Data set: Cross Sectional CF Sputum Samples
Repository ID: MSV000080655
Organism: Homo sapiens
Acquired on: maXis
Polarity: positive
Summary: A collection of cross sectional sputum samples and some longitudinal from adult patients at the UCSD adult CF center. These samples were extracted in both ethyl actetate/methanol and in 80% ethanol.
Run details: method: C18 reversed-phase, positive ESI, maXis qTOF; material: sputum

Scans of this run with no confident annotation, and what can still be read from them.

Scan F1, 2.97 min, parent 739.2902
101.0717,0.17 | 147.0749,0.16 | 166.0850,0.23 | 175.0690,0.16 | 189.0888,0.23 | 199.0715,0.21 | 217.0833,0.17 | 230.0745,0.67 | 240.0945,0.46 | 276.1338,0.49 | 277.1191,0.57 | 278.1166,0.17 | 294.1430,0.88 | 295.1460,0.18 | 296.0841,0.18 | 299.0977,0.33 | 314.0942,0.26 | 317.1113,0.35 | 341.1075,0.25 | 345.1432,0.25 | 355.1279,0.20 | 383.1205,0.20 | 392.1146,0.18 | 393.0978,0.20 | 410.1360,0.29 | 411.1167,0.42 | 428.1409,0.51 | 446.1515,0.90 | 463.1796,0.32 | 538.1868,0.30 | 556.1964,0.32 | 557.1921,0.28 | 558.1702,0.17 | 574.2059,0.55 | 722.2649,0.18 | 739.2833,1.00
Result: Neutral losses: NH3 to 722.2649. Low-mass fragments fit 101.0717 C4H9N2O+. Candidate ion formulas, none certain: C34H47N2O16+, score 0.16. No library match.

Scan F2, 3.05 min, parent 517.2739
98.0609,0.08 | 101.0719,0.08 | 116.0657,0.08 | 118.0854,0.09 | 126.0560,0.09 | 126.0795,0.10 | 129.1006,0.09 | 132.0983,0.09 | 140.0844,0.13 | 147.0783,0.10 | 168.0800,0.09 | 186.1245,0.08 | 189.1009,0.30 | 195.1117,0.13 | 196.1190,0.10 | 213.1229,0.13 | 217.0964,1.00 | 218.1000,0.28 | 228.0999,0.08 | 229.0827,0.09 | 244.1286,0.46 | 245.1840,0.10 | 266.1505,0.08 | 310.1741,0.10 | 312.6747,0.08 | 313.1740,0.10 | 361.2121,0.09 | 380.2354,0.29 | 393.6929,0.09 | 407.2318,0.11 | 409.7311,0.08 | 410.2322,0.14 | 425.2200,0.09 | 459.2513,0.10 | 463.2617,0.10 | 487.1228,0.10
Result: Low-mass fragments fit 126.0560 C6H8NO2+, 118.0854 C5H12NO2+, 101.0719 C4H9N2O+, 98.0609 C5H8NO+. No formula scored well. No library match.

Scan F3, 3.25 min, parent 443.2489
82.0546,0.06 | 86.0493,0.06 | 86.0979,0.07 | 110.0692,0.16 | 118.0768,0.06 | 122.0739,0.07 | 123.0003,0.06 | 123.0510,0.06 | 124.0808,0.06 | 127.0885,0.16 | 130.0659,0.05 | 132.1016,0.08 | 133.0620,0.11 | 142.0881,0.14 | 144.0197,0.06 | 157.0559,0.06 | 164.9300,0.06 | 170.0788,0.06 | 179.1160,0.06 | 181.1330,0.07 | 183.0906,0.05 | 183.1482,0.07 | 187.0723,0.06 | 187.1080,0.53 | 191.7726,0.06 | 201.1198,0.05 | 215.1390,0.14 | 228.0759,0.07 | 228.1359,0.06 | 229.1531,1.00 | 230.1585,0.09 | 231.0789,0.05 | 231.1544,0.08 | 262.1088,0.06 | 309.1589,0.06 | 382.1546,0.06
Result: Best ion formula, uncertain: C20H35N4O7+.
Assigned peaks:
- 130.0659: C9H8N+
- 132.1016: C6H14NO2+
- 181.1330: C10H17N2O+
- 183.0906: C12H11N2+
- 183.1482: C10H19N2O+
- 187.0723: C7H11N2O4+
- 187.1080: C8H15N2O3+
- 215.1390: C10H19N2O3+
- 228.0759: C12H10N3O2+
- 229.1531: C11H21N2O3+
- 309.1589: C19H21N2O2+

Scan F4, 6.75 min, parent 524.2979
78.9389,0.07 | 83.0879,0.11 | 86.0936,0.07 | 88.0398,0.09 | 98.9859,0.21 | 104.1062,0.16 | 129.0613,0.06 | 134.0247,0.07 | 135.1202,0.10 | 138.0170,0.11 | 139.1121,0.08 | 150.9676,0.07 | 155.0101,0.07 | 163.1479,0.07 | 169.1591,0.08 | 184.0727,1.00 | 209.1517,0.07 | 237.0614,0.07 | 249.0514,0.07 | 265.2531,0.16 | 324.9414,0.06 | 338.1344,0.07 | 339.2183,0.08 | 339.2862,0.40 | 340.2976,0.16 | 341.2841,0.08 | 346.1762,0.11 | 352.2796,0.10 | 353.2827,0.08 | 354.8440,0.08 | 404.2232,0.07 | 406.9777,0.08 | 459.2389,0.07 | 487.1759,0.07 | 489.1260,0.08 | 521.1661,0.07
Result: Tentatively the lipid LPS 18:1 (C24H46NO9P, [M+H]+).
Assigned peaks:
- 88.0398: C3H6NO2+
- 104.1062: C5H14NO+
- 134.0247: C7H4NO2+
- 139.1121: C9H15O+
- 155.0101: C3H8O5P+
- 163.1479: C12H19+
- 169.1591: C11H21O+
- 249.0514: C9H14O6P+
- 265.2531: C18H33O+
- 338.1344: C13H25NO7P+
- 339.2183: C19H31O5+
- 346.1762: C16H29NO5P+
- 353.2827: C18H42O4P+

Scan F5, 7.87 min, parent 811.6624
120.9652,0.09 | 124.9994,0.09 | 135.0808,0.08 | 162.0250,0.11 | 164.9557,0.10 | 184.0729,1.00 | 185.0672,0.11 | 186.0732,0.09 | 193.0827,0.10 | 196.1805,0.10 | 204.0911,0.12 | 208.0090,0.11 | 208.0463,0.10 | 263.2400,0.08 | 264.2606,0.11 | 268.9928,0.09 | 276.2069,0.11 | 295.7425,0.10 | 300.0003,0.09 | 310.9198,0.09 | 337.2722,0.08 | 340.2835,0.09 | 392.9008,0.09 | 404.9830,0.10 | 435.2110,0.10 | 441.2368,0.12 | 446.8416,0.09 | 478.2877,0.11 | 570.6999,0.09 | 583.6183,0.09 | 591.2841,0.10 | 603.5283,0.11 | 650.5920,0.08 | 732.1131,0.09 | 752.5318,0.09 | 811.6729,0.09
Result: Best ion formula, uncertain: C47H92N2O6P+. A better scan would help confirm this.
Assigned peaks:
- 124.9994: C2H6O4P+
- 135.0808: C9H11O+
- 185.0672: C4H14N2O4P+
- 337.2722: C21H37O3+
- 340.2835: C20H38NO3+
- 583.6183: C42H79+
- 811.6729: precursor

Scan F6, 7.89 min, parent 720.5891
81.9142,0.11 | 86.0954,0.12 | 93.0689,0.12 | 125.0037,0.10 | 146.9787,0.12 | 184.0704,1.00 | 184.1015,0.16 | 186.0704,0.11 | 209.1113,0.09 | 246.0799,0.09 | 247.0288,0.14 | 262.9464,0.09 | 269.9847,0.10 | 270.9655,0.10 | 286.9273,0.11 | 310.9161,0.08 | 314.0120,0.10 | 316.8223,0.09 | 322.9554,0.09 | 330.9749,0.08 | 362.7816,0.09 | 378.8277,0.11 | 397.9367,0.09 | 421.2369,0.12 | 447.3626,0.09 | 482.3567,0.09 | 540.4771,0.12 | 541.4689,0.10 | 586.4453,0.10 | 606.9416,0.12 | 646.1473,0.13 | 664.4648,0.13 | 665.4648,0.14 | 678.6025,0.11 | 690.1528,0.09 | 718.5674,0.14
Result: Best ion formula, uncertain: C40H83NO7P+.

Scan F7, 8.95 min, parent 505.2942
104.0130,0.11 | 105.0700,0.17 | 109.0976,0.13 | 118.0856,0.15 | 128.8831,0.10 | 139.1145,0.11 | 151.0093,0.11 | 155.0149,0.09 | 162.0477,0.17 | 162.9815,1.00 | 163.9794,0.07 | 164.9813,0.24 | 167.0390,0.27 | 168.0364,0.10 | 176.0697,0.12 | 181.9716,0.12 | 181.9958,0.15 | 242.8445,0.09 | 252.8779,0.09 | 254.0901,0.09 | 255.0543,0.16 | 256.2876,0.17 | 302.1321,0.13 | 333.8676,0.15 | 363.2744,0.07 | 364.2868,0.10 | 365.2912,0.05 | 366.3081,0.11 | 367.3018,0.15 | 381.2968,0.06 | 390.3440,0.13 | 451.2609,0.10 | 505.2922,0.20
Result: Low-mass fragments fit 118.0856 C5H12NO2+, 105.0700 C8H9+. No formula scored well. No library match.

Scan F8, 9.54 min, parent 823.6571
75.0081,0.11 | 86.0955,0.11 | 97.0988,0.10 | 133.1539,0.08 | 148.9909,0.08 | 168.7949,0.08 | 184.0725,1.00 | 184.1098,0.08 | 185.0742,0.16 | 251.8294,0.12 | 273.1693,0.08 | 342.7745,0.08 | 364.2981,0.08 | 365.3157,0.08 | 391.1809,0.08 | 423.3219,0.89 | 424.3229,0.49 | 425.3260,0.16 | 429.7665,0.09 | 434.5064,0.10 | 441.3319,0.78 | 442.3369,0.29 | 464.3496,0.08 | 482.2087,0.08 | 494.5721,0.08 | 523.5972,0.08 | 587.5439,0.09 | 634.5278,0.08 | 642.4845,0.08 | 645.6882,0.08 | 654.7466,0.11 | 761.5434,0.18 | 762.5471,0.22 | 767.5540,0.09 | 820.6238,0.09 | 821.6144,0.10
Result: Low-mass fragments fit 86.0955 C5H12N+, 75.0081 C2H3O3+. No formula scored well. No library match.

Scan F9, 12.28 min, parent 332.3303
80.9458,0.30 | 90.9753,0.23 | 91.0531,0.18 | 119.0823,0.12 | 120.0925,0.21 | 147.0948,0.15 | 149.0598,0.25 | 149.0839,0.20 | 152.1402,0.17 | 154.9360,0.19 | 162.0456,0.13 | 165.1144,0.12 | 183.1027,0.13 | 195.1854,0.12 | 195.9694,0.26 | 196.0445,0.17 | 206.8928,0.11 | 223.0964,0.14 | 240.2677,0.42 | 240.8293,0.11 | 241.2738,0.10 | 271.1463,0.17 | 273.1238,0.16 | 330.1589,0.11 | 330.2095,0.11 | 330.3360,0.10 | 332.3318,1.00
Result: Tentatively Benzyl-dimethyl-tetradecylammonium, CCCCCCCCCCCCCC[N+](C)(C)Cc1ccccc1 or a related isomer (C23H42N, [M]+). Much of the strong signal is not assigned to this ion.
